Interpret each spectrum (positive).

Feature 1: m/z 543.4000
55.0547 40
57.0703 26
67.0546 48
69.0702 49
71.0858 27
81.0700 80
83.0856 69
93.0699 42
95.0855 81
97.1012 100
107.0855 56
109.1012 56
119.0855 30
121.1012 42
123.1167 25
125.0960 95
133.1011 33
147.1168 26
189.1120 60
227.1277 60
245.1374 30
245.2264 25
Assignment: Tentative formulas, best first: C29H55N2O7+ (score 0.37, explains 100%). By mass alone: 147.1168 C11H15+, 123.1167 C9H15+, 119.0855 C9H11+, 109.1012 C8H13+, 107.0855 C8H11+, 97.1012 C7H13+, 95.0855 C7H11+, 93.0699 C7H9+, 83.0856 C6H11+, 81.0700 C6H9+, 71.0858 C5H11+, 69.0702 C5H9+, 67.0546 C5H7+, 57.0703 C4H9+, 55.0547 C4H7+. It comes off at 5.2 min.

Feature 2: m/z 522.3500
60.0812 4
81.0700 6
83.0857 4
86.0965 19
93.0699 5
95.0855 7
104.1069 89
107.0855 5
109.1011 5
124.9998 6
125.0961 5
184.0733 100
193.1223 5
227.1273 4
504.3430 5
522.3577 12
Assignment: By mass alone: 104.1069 C5H14NO+, 95.0855 C7H11+, 86.0965 C5H12N+, 81.0700 C6H9+. Often a marker: 104.1069 (choline); isomers are possible. It comes off at 5.2 min.

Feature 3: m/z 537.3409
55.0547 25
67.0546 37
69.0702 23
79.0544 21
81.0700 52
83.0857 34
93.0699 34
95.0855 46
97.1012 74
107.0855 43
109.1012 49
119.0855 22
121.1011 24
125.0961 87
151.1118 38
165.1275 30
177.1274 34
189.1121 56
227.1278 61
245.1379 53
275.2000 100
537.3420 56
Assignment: Tentative formulas, best first: C30H49O8+ (score 0.87, explains 100%). Top candidate: [M+H]+ of C30H48O8. Assuming C30H49O8+: assigned ions: 275.2000 C18H27O2+, 245.1379 C12H21O5+, 227.1278 C12H19O4+, 189.1121 C9H17O4+, 177.1274 C12H17O+, 165.1275 C11H17O+, 151.1118 C10H15O+, 119.0855 C9H11+, 109.1012 C8H13+, 107.0855 C8H11+, 97.1012 C7H13+, 95.0855 C7H11+, 93.0699 C7H9+, 83.0857 C6H11+, 81.0700 C6H9+, 79.0544 C6H7+, 69.0702 C5H9+, 67.0546 C5H7+, 55.0547 C4H7+. It comes off at 5.2 min.

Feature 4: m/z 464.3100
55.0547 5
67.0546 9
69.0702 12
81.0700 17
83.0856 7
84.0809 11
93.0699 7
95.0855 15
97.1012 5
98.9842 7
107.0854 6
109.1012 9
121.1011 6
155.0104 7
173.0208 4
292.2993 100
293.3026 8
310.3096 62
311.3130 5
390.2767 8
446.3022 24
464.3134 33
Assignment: A weak lead: LPE O-18:2, C23H46NO6P, [M+H]+. It comes off at 5.2 min.
Peak formulas, by exact mass: 464.3134 = C23H47NO6P+ (precursor); 446.3022 = C23H45NO5P+ (H2O lost); 390.2767 = C20H41NO4P+ (C3H6O2 lost); 310.3096 = C20H40NO+ (C3H7O5P lost); 292.2993 = C20H38N+ (C3H9O6P lost); 173.0208 = C3H10O6P+; 155.0104 = C3H8O5P+; 109.1012 = C8H13+; 107.0854 = C8H11+; 98.9842 = H4O4P+; 97.1012 = C7H13+; 95.0855 = C7H11+; 93.0699 = C7H9+; 84.0809 = C5H10N+; 83.0856 = C6H11+; 81.0700 = C6H9+; 69.0702 = C5H9+; 67.0546 = C5H7+; 55.0547 = C4H7+

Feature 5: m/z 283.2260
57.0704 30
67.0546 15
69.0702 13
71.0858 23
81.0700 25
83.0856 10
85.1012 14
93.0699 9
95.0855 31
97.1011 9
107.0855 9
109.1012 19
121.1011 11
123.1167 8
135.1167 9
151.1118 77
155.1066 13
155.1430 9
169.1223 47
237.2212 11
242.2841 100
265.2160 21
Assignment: The ion is C17H31O3+. A better scan would help confirm this. It comes off at 5.3 min.
Peak formulas, by exact mass: 265.2160 = C17H29O2+ (H2O lost); 237.2212 = C16H29O+ (CH2O2 lost); 169.1223 = C10H17O2+ (C7H14O lost); 155.1430 = C10H19O+ (C7H12O2 lost); 155.1066 = C9H15O2+ (C8H16O lost); 151.1118 = C10H15O+ (C7H16O2 lost); 123.1167 = C9H15+ (C8H16O3 lost); 109.1012 = C8H13+ (C9H18O3 lost); 107.0855 = C8H11+ (C9H20O3 lost); 97.1011 = C7H13+ (C10H18O3 lost); 95.0855 = C7H11+ (C10H20O3 lost); 93.0699 = C7H9+ (C10H22O3 lost); 85.1012 = C6H13+ (C11H18O3 lost); 83.0856 = C6H11+; 81.0700 = C6H9+; 71.0858 = C5H11+; 69.0702 = C5H9+; 67.0546 = C5H7+; 57.0704 = C4H9+

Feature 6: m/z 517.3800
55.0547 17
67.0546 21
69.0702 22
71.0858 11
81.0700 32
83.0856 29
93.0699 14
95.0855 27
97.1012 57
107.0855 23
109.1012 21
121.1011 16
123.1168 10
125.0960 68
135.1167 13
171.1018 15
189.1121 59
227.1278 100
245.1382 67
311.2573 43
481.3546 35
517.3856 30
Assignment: By mass alone: 171.1018 C9H15O3+, 123.1168 C9H15+, 109.1012 C8H13+, 107.0855 C8H11+, 97.1012 C7H13+, 95.0855 C7H11+, 93.0699 C7H9+, 83.0856 C6H11+, 81.0700 C6H9+, 71.0858 C5H11+, 69.0702 C5H9+, 67.0546 C5H7+, 55.0547 C4H7+. It comes off at 5.3 min.

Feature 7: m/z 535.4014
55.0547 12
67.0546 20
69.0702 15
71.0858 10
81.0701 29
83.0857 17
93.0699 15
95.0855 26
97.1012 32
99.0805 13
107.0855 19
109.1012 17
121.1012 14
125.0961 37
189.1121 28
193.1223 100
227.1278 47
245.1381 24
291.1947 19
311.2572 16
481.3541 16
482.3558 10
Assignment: The ion is C32H55O6+. A better scan would help confirm this. It comes off at 5.3 min.
Peak formulas, by exact mass: 481.3541 = C28H49O6+ (C4H6 lost); 311.2572 = C19H35O3+; 291.1947 = C18H27O3+; 245.1381 = C12H21O5+; 227.1278 = C12H19O4+; 193.1223 = C12H17O2+; 189.1121 = C9H17O4+; 109.1012 = C8H13+; 107.0855 = C8H11+; 99.0805 = C6H11O+; 97.1012 = C7H13+; 95.0855 = C7H11+; 93.0699 = C7H9+; 83.0857 = C6H11+; 81.0701 = C6H9+; 71.0858 = C5H11+; 69.0702 = C5H9+; 67.0546 = C5H7+; 55.0547 = C4H7+
Possible structures for C32H54O6 [M+H]+ (probability): C=CC=CC(C)C1OC(=O)CCC=CC(C)C(O)CC(O)C=CC(C)C(O)C(C)CC(C)CCC(O)C1C, p=0.17; none of these, p=0.83

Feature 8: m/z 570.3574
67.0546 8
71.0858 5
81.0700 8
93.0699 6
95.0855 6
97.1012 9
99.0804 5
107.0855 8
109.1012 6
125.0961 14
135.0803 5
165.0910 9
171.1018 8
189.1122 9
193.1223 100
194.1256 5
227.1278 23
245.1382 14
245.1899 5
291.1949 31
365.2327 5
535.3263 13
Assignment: Best ion formula, uncertain: C28H53NNaO9+. This ion alone may not settle the call. It comes off at 5.3 min.
Peak formulas, by exact mass: 291.1949 = C18H27O3+; 245.1899 = C17H25O+; 245.1382 = C12H21O5+; 227.1278 = C12H19O4+; 193.1223 = C12H17O2+; 189.1122 = C9H17O4+; 171.1018 = C9H15O3+; 165.0910 = C10H13O2+; 135.0803 = C9H11O+; 109.1012 = C8H13+; 107.0855 = C8H11+; 99.0804 = C6H11O+; 97.1012 = C7H13+; 95.0855 = C7H11+; 93.0699 = C7H9+; 81.0700 = C6H9+; 71.0858 = C5H11+; 67.0546 = C5H7+

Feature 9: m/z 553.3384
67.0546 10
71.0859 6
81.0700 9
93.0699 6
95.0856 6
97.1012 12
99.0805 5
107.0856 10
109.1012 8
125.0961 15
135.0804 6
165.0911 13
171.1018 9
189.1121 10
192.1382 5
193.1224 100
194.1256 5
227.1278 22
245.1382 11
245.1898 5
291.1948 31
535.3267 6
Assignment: Tentative formulas, best first: C30H49O9+ (score 0.60, explains 100%); C31H45N4O5+ (score 0.12, explains 100%). Assuming C30H49O9+: assigned ions: 535.3267 C30H47O8+, 291.1948 C18H27O3+, 245.1898 C17H25O+, 245.1382 C12H21O5+, 227.1278 C12H19O4+, 193.1224 C12H17O2+, 189.1121 C9H17O4+, 171.1018 C9H15O3+, 165.0911 C10H13O2+, 135.0804 C9H11O+, 109.1012 C8H13+, 107.0856 C8H11+, 99.0805 C6H11O+, 97.1012 C7H13+, 95.0856 C7H11+, 93.0699 C7H9+, 81.0700 C6H9+, 71.0859 C5H11+, 67.0546 C5H7+. It comes off at 5.3 min.

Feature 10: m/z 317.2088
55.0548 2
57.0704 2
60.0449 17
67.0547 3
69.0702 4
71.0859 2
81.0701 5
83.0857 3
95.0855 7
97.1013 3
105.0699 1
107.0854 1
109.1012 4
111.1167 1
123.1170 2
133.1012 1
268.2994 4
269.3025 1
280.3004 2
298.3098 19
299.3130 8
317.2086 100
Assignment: Best ion formula, uncertain: C18H30NaO3+. It comes off at 5.3 min.

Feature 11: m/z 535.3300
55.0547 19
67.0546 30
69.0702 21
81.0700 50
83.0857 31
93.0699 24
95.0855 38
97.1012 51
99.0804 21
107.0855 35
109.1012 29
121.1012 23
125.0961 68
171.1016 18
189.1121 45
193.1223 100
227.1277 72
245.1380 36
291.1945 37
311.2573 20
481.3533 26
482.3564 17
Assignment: Tentative formulas, best first: C27H51O8S+ (score 0.10, explains 96%). By mass alone: 171.1016 C9H15O3+, 109.1012 C8H13+, 107.0855 C8H11+, 99.0804 C6H11O+, 97.1012 C7H13+, 95.0855 C7H11+, 93.0699 C7H9+, 83.0857 C6H11+, 81.0700 C6H9+, 69.0702 C5H9+, 67.0546 C5H7+, 55.0547 C4H7+. It comes off at 5.3 min.

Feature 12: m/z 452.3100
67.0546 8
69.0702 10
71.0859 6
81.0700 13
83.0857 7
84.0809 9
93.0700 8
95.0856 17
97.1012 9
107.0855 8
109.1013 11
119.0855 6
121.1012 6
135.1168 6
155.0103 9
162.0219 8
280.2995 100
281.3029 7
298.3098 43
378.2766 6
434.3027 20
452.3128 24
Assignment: A weak lead: LPE O-17:1, C22H46NO6P, [M+H]+. It comes off at 5.3 min.
Peak formulas, by exact mass: 452.3128 = C22H47NO6P+ (precursor); 434.3027 = C22H45NO5P+ (H2O lost); 378.2766 = C19H41NO4P+ (C3H6O2 lost); 298.3098 = C19H40NO+ (C3H7O5P lost); 280.2995 = C19H38N+ (C3H9O6P lost); 155.0103 = C3H8O5P+; 119.0855 = C9H11+; 109.1013 = C8H13+; 107.0855 = C8H11+; 97.1012 = C7H13+; 95.0856 = C7H11+; 93.0700 = C7H9+; 84.0809 = C5H10N+; 83.0857 = C6H11+; 81.0700 = C6H9+; 71.0859 = C5H11+; 69.0702 = C5H9+; 67.0546 = C5H7+

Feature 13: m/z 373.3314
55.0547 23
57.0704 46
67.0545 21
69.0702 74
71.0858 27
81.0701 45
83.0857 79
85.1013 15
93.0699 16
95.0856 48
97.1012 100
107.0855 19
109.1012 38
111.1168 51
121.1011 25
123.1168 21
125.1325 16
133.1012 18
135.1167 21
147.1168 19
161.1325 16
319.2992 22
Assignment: Tentatively 11,14-dihydroxydocosanoic acid, CCCCCCCCC(O)CCC(O)CCCCCCCCCC(=O)O or a related isomer (C22H44O4, [M+H]+). Likely class: Fatty Acyls. It comes off at 5.3 min.
Peak formulas, by exact mass: 319.2992 = C22H39O+ (3 H2O lost); 161.1325 = C12H17+; 147.1168 = C11H15+; 125.1325 = C9H17+; 123.1168 = C9H15+; 111.1168 = C8H15+; 109.1012 = C8H13+; 107.0855 = C8H11+; 97.1012 = C7H13+; 95.0856 = C7H11+; 93.0699 = C7H9+; 85.1013 = C6H13+; 83.0857 = C6H11+; 81.0701 = C6H9+; 71.0858 = C5H11+; 69.0702 = C5H9+; 67.0545 = C5H7+; 57.0704 = C4H9+; 55.0547 = C4H7+

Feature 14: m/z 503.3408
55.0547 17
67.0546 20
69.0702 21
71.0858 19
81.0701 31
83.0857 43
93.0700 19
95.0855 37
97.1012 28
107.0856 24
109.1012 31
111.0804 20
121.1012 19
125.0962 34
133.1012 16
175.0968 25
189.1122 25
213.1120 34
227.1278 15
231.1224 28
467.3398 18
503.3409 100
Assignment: Tentative formulas, best first: C27H51O6S+ (score 0.11, explains 100%). By mass alone: 111.0804 C7H11O+, 109.1012 C8H13+, 107.0856 C8H11+, 97.1012 C7H13+, 95.0855 C7H11+, 93.0700 C7H9+, 83.0857 C6H11+, 81.0701 C6H9+, 71.0858 C5H11+, 69.0702 C5H9+, 67.0546 C5H7+, 55.0547 C4H7+. It comes off at 5.3 min.

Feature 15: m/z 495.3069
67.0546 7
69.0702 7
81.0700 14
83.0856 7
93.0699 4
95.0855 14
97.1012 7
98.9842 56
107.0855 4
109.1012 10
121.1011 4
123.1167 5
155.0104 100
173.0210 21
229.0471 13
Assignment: C24H48O8P+; most likely C24H47O8P as [M+H]+. No structure assigned. Likely class: Glycerophospholipids. It comes off at 5.3 min.
Peak formulas, by exact mass: 229.0471 = C6H14O7P+; 173.0210 = C3H10O6P+; 155.0104 = C3H8O5P+; 123.1167 = C9H15+; 109.1012 = C8H13+; 107.0855 = C8H11+; 98.9842 = H4O4P+; 97.1012 = C7H13+; 95.0855 = C7H11+; 93.0699 = C7H9+; 83.0856 = C6H11+; 81.0700 = C6H9+; 69.0702 = C5H9+; 67.0546 = C5H7+

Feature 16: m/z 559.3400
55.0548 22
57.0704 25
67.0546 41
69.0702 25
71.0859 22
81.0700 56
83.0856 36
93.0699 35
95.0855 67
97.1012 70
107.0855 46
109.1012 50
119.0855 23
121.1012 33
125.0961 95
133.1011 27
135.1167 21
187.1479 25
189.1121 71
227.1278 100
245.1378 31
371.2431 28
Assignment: Tentative formulas, best first: C29H52O8P+ (score 0.30, explains 100%); C36H47O5+ (score 0.17, explains 96%). By mass alone: 119.0855 C9H11+, 109.1012 C8H13+, 107.0855 C8H11+, 97.1012 C7H13+, 95.0855 C7H11+, 93.0699 C7H9+, 83.0856 C6H11+, 81.0700 C6H9+, 71.0859 C5H11+, 69.0702 C5H9+, 67.0546 C5H7+, 57.0704 C4H9+, 55.0548 C4H7+. It comes off at 5.3 min.

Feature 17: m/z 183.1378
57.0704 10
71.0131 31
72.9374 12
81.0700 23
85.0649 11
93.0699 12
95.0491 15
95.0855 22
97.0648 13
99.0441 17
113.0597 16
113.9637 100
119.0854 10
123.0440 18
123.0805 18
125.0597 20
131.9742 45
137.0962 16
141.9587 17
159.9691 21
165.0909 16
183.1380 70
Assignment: C11H19O2+; most likely C11H18O2 as [M+H]+. No structure assigned. It comes off at 5.4 min.
Peak formulas, by exact mass: 183.1380 = C11H19O2+ (precursor); 137.0962 = C9H13O+ (C2H6O lost); 125.0597 = C7H9O2+ (C4H10 lost); 119.0854 = C9H11+ (C2H8O2 lost); 113.0597 = C6H9O2+ (C5H10 lost); 99.0441 = C5H7O2+ (C6H12 lost); 97.0648 = C6H9O+ (C5H10O lost); 95.0855 = C7H11+ (C4H8O2 lost); 95.0491 = C6H7O+ (C5H12O lost); 93.0699 = C7H9+ (C4H10O2 lost); 85.0649 = C5H9O+ (C6H10O lost); 81.0700 = C6H9+ (C5H10O2 lost); 71.0131 = C3H3O2+ (C8H16 lost); 57.0704 = C4H9+ (C7H10O2 lost)

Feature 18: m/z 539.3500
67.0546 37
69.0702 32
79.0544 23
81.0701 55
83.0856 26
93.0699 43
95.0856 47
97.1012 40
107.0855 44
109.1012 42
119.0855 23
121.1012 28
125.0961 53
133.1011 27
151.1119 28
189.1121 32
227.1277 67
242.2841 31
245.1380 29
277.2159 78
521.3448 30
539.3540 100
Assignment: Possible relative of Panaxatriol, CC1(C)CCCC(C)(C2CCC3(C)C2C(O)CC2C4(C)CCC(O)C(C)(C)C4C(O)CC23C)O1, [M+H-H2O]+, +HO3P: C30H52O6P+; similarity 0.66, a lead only. Tentative formulas, best first: C29H51N2O5S+ (score 0.25, explains 96%). By mass alone: 151.1119 C10H15O+, 119.0855 C9H11+, 109.1012 C8H13+, 107.0855 C8H11+, 97.1012 C7H13+, 95.0856 C7H11+, 93.0699 C7H9+, 83.0856 C6H11+, 81.0701 C6H9+, 79.0544 C6H7+, 69.0702 C5H9+, 67.0546 C5H7+. It comes off at 5.4 min.

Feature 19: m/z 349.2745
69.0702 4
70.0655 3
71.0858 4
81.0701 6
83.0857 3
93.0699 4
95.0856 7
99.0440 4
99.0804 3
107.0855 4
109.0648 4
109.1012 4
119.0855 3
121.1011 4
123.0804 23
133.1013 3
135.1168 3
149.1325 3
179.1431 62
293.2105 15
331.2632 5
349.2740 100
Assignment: Tentatively 12,15-Epoxy-13,14-dimethyleicosa-10,12,14-trienoic acid, CCCCCc1oc(C=CCCCCCCCCC(=O)O)c(C)c1C or a related isomer (C22H36O3, [M+H]+). It comes off at 5.4 min.
Peak formulas, by exact mass: 349.2740 = C22H37O3+ (precursor); 331.2632 = C22H35O2+ (H2O lost); 293.2105 = C18H29O3+ (C4H8 lost); 179.1431 = C12H19O+ (C10H18O2 lost); 149.1325 = C11H17+; 119.0855 = C9H11+; 109.1012 = C8H13+; 109.0648 = C7H9O+; 107.0855 = C8H11+; 99.0804 = C6H11O+; 99.0440 = C5H7O2+; 95.0856 = C7H11+; 93.0699 = C7H9+; 83.0857 = C6H11+; 81.0701 = C6H9+; 71.0858 = C5H11+; 69.0702 = C5H9+
Possible structures for C22H36O3 [M+H]+ (probability): 12,15-Epoxy-13,14-dimethyleicosa-10,12,14-trienoic acid, CCCCCc1oc(C=CCCCCCCCCC(=O)O)c(C)c1C, p=0.53; none of these, p=0.47

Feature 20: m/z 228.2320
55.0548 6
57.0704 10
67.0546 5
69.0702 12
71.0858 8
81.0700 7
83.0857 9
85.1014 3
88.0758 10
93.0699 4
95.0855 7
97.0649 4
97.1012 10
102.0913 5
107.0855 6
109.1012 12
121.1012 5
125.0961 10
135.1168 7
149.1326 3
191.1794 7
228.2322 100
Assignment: Best ion formula, uncertain: C14H30NO+. A better scan would help confirm this. It comes off at 5.4 min.
Peak formulas, by exact mass: 228.2322 = C14H30NO+ (precursor); 109.1012 = C8H13+ (C6H17NO lost); 107.0855 = C8H11+ (C6H19NO lost); 102.0913 = C5H12NO+ (C9H18 lost); 97.1012 = C7H13+ (C7H17NO lost); 97.0649 = C6H9O+ (C8H21N lost); 95.0855 = C7H11+ (C7H19NO lost); 93.0699 = C7H9+ (C7H21NO lost); 88.0758 = C4H10NO+ (C10H20 lost); 85.1014 = C6H13+ (C8H17NO lost); 83.0857 = C6H11+ (C8H19NO lost); 81.0700 = C6H9+ (C8H21NO lost); 71.0858 = C5H11+ (C9H19NO lost); 69.0702 = C5H9+ (C9H21NO lost); 67.0546 = C5H7+ (C9H23NO lost); 57.0704 = C4H9+ (C10H21NO lost); 55.0548 = C4H7+ (C10H23NO lost)
Possible structures for C14H29NO [M+H]+ (probability): Tetradecanamide, CCCCCCCCCCCCCC(N)=O, p=0.19; none of these, p=0.81

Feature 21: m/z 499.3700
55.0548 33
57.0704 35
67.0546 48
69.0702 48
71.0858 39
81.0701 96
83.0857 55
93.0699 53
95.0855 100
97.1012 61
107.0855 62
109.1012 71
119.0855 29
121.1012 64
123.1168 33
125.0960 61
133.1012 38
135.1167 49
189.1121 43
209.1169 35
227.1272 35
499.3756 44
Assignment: By mass alone: 123.1168 C9H15+, 119.0855 C9H11+, 109.1012 C8H13+, 107.0855 C8H11+, 97.1012 C7H13+, 95.0855 C7H11+, 93.0699 C7H9+, 83.0857 C6H11+, 81.0701 C6H9+, 71.0858 C5H11+, 69.0702 C5H9+, 67.0546 C5H7+, 57.0704 C4H9+, 55.0548 C4H7+. It comes off at 5.4 min.

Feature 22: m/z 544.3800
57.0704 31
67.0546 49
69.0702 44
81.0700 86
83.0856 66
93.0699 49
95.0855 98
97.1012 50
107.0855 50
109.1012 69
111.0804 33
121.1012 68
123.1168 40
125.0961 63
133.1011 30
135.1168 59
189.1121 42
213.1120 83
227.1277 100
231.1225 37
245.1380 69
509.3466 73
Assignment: By mass alone: 123.1168 C9H15+, 111.0804 C7H11O+, 109.1012 C8H13+, 107.0855 C8H11+, 97.1012 C7H13+, 95.0855 C7H11+, 93.0699 C7H9+, 83.0856 C6H11+, 81.0700 C6H9+, 69.0702 C5H9+, 67.0546 C5H7+, 57.0704 C4H9+. It comes off at 5.4 min.

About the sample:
Organism: Homo sapiens
Acquired on: Q Exactive
Clinical group: healthy
Method: C18 positive ESI, Q Exactive
Material: feces
Extract: ethanol-water (9:1)
Title: Amerindians UrbanizationGradient
MassIVE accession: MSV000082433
